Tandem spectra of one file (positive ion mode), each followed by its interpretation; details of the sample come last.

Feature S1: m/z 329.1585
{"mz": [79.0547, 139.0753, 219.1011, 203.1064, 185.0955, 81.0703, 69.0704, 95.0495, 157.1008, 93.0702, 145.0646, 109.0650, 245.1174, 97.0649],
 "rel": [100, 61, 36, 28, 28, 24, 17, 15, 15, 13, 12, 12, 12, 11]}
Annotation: Small ions: 157.1008 C12H13+, 109.0650 C7H9O+, 97.0649 C6H9O+, 95.0495 C6H7O+, 93.0702 C7H9+, 81.0703 C6H9+, 79.0547 C6H7+, 69.0704 C5H9+. No confident formula. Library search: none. Eluted at 4.1 min.

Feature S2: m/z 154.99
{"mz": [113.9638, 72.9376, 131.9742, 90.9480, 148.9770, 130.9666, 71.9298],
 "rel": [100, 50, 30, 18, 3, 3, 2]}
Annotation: Reads as inorganic or metal-containing ion. Confidence 0.80. Eluted at 4.1 min.

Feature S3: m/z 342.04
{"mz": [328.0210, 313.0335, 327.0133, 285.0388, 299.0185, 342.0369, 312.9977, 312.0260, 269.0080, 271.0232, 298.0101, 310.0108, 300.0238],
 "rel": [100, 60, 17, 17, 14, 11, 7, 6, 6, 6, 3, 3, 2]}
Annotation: Likely iron adduct ion: FeC13H18O7+. Confidence 0.68. Eluted at 4.1 min.

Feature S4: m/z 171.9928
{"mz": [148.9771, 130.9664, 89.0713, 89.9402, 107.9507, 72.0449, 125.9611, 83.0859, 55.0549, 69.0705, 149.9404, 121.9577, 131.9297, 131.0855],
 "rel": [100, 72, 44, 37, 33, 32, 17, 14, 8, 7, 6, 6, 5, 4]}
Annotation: Reads as inorganic or metal-containing ion. Confidence 0.80. Eluted at 4.1 min.

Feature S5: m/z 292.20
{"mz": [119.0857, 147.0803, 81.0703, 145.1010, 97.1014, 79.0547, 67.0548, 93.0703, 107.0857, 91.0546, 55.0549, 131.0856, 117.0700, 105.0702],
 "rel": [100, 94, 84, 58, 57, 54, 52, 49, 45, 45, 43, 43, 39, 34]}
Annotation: The ion is C18H27O3+. What was isolated is the M+1 isotope of that ion. Confidence 0.93. Eluted at 4.1 min.

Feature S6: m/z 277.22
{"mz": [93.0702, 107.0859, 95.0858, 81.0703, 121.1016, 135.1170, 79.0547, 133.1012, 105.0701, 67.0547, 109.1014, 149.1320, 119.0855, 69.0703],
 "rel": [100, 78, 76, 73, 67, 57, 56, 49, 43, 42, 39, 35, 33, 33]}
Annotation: Small ions: 69.0703 C5H9+, 67.0547 C5H7+. No confident formula. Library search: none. Eluted at 4.1 min.

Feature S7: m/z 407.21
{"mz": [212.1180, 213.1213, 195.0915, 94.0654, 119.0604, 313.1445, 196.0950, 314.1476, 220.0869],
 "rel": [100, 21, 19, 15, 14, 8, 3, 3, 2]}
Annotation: Small ions: 119.0604 C7H7N2+, 94.0654 C6H8N+. No confident formula. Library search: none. Eluted at 4.1 min.

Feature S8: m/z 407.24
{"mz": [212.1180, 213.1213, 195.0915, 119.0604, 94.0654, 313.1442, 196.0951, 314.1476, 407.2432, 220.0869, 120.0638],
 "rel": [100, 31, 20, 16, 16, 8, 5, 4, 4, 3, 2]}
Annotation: Small ions: 119.0604 C7H7N2+, 94.0654 C6H8N+. No confident formula. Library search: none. Eluted at 4.1 min.

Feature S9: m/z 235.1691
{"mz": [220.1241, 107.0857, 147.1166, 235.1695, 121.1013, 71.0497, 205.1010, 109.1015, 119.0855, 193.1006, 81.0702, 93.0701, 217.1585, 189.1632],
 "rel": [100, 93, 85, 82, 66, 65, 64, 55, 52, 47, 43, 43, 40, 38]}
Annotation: Small ions: 147.1166 C11H15+, 119.0855 C9H11+, 109.1015 C8H13+, 107.0857 C8H11+, 93.0701 C7H9+, 81.0702 C6H9+, 71.0497 C4H7O+. No confident formula. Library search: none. Eluted at 4.2 min.

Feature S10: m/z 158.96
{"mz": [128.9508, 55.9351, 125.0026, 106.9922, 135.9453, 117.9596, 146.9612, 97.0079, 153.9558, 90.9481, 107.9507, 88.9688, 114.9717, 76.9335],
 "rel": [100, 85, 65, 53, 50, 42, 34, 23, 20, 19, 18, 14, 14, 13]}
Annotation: Reads as inorganic or metal-containing ion. Confidence 0.80. Eluted at 4.2 min.

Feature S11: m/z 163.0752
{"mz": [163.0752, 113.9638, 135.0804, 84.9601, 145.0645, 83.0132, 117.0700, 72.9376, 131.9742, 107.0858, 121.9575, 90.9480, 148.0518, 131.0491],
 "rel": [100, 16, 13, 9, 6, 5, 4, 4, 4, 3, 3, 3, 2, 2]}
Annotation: Small ions: 145.0645 C10H9O+, 135.0804 C9H11O+, 117.0700 C9H9+, 107.0858 C8H11+, 83.0132 C4H3O2+. No confident formula. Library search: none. Eluted at 4.2 min.

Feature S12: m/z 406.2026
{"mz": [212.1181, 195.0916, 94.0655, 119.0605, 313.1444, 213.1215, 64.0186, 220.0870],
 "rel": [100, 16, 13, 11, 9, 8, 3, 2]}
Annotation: Small ions: 119.0605 C7H7N2+, 94.0655 C6H8N+. No confident formula. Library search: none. Eluted at 4.2 min.

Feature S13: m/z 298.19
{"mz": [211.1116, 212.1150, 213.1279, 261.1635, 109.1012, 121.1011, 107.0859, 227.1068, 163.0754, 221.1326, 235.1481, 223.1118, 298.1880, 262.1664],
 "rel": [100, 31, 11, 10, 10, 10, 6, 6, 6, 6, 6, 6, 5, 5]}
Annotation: Small ions: 109.1012 C8H13+, 107.0859 C8H11+. No confident formula. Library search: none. Eluted at 4.2 min.

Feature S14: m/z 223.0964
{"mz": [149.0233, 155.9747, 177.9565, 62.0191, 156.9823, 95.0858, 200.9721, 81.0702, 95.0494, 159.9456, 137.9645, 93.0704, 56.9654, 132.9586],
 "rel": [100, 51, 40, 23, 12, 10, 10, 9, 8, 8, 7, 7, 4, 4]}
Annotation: Small ions: 95.0858 C7H11+, 95.0494 C6H7O+, 93.0704 C7H9+, 81.0702 C6H9+. No confident formula. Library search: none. Eluted at 4.2 min.

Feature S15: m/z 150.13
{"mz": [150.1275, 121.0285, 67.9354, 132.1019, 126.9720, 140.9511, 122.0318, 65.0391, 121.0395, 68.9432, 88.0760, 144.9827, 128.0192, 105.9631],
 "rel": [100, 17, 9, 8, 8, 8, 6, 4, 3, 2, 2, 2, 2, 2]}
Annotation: Small ions: 65.0391 C5H5+. No confident formula. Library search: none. Eluted at 4.2 min.

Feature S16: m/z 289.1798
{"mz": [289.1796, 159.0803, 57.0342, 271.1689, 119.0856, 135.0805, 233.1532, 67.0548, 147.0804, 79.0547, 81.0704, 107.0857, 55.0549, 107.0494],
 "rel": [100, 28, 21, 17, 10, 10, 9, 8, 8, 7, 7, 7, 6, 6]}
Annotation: Small ions: 159.0803 C11H11O+, 135.0805 C9H11O+, 119.0856 C9H11+, 107.0857 C8H11+, 107.0494 C7H7O+, 81.0704 C6H9+, 79.0547 C6H7+, 67.0548 C5H7+. No confident formula. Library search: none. Eluted at 4.3 min.

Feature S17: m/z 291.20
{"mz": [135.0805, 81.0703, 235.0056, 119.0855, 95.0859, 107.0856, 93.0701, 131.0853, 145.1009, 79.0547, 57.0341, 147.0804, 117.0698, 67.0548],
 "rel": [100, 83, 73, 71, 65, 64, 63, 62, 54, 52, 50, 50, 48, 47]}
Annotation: Small ions: 81.0703 C6H9+, 79.0547 C6H7+, 67.0548 C5H7+, 57.0341 C3H5O+. No confident formula. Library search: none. Eluted at 4.3 min.

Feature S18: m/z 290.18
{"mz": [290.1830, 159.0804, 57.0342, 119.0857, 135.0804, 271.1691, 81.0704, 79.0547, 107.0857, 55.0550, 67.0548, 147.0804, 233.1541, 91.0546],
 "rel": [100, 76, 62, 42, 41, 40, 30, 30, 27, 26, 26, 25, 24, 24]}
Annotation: Small ions: 81.0704 C6H9+, 79.0547 C6H7+, 67.0548 C5H7+. No confident formula. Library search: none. Eluted at 4.3 min.

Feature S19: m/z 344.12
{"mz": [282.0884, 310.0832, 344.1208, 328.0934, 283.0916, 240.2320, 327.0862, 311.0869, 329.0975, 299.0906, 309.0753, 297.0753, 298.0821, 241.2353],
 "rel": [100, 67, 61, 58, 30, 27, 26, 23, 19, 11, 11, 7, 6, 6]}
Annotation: C19H19O6+; most likely C19H18O6 as [M+H]+. No structure assigned. Class: Flavonoids. What was isolated is the M+1 isotope of that ion. Confidence 0.93. Eluted at 4.3 min.

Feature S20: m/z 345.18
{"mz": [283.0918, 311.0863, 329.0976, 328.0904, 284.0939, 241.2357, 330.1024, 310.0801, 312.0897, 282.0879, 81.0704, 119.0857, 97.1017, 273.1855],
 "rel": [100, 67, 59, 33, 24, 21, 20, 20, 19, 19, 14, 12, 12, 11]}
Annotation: Small ions: 119.0857 C9H11+, 97.1017 C7H13+, 81.0704 C6H9+. No confident formula. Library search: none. Eluted at 4.3 min.

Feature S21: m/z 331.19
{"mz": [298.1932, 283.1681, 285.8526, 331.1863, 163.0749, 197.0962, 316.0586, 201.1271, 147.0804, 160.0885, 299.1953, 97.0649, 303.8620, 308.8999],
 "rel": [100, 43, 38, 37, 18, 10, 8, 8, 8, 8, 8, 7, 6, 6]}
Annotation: Small ions: 97.0649 C6H9O+. No confident formula. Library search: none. Eluted at 4.3 min.

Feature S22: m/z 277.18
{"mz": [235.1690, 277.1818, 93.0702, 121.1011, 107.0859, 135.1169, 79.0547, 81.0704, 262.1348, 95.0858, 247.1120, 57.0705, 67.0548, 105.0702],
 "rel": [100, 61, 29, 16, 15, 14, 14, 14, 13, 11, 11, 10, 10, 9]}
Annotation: Small ions: 107.0859 C8H11+, 105.0702 C8H9+, 95.0858 C7H11+, 93.0702 C7H9+, 81.0704 C6H9+, 79.0547 C6H7+, 67.0548 C5H7+, 57.0705 C4H9+. No confident formula. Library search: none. Eluted at 4.4 min.

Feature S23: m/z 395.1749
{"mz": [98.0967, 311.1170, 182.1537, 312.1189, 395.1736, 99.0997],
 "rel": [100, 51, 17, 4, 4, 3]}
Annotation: Small ions: 98.0967 C6H12N+. No confident formula. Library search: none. Eluted at 4.4 min.

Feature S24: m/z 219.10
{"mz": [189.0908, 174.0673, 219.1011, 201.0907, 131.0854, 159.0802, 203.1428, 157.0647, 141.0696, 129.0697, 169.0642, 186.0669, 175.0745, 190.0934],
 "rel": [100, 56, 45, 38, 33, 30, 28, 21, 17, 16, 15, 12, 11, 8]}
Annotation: Small ions: 159.0802 C11H11O+, 141.0696 C11H9+, 131.0854 C10H11+, 129.0697 C10H9+. No confident formula. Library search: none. Eluted at 4.4 min.

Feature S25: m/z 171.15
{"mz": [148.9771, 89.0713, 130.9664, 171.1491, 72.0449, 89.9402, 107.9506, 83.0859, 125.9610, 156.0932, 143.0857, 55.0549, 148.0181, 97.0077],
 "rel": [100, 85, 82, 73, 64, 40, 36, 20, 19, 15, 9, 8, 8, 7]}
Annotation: Small ions: 89.0713 C3H9N2O+, 83.0859 C6H11+, 72.0449 C3H6NO+. No confident formula. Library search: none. Eluted at 4.4 min.

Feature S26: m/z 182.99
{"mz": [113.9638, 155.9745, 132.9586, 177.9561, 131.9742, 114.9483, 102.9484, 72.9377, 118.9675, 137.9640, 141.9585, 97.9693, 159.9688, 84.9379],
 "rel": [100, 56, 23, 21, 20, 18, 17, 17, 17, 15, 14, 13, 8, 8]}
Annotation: Reads as inorganic or metal-containing ion. Confidence 0.80. Eluted at 4.5 min.

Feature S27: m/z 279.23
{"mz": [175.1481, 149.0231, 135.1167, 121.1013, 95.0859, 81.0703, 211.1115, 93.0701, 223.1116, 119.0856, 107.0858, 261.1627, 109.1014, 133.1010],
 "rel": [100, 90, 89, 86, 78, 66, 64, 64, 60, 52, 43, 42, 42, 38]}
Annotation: Small ions: 119.0856 C9H11+. No confident formula. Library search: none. Eluted at 4.5 min.

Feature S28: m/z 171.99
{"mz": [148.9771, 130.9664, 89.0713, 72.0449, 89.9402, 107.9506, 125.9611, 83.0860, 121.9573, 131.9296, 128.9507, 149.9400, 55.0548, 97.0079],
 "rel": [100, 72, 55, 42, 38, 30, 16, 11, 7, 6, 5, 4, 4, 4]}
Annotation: Reads as inorganic or metal-containing ion. Confidence 0.80. Eluted at 4.5 min.

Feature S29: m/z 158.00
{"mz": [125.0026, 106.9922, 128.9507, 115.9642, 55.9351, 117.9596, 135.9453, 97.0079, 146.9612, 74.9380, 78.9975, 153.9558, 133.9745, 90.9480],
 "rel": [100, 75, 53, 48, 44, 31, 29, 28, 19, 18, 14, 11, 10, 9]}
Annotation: Reads as inorganic or metal-containing ion. Confidence 0.80. Eluted at 4.5 min.

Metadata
Organism: Euphorbiaceae
Mass spectrometer: Q-Exactive Plus
Preparation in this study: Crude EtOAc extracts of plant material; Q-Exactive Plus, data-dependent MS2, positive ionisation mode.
Extract: ethyl acetate
Material: plant crude extract
Method: Q-Exactive Plus, ddMS2, positive mode
Setting: New Caledonia
Title: New Caledonian Euphorbiaceae part1
Keywords: euphorbiaceae, new-caledonia
